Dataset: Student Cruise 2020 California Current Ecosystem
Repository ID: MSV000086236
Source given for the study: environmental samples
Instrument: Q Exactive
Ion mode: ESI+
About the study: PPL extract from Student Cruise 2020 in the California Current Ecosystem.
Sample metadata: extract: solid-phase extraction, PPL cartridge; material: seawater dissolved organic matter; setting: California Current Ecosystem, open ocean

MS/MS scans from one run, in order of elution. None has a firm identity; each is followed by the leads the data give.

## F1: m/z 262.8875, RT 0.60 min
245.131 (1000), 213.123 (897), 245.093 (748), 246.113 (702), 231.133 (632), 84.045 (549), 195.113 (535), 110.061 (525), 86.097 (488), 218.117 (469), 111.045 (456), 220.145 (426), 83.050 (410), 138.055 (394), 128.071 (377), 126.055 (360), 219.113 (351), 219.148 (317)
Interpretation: Unassigned.

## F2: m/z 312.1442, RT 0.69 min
312.147 (1000) C15H22NO6+ precursor, 266.139 (652) C14H20NO4+ (loss of CH2O2), 248.128 (202) C14H18NO3+ (loss of CH2O2 + H2O), 294.098 (183), 161.096 (156) C11H13O+, 295.128 (146), 245.065 (143), 127.039 (142) C6H7O3+, 97.029 (135) C5H5O2+, 220.133 (133) C13H18NO2+ (loss of C2H4O4), 294.170 (129), 193.122 (118) C12H17O2+, 126.055 (115) C6H8NO2+, 95.086 (114) C7H11+, 85.029 (111) C4H5O2+, 252.158 (110), 203.106 (109) C13H15O2+, 139.039 (109) C7H7O3+
Interpretation: Tentatively Domoic acid, CC(=CC=CC(C)C(=O)O)C1CNC(C(=O)O)C1CC(=O)O or a related isomer (C15H21NO6, [M+H]+). (p = 0.61).
Candidates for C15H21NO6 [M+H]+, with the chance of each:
36% Domoic acid, CC(=CC=CC(C)C(=O)O)C1CNC(C(=O)O)C1CC(=O)O
64% other

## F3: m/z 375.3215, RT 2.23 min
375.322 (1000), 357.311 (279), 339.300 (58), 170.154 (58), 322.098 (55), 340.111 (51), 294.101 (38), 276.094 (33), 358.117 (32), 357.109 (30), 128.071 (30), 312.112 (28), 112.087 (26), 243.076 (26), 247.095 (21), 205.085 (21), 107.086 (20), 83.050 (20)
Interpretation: Tentative formulas, best first: C20H43N2O4+ (29% of fragment height). If right, neutral C20H42N2O4, [M+H]+. If C20H43N2O4+: peaks explained: 357.311 C20H41N2O3+, 170.154 C10H20NO+, 128.071 C6H10NO2+, 107.086 C8H11+, 83.050 C5H7O+.
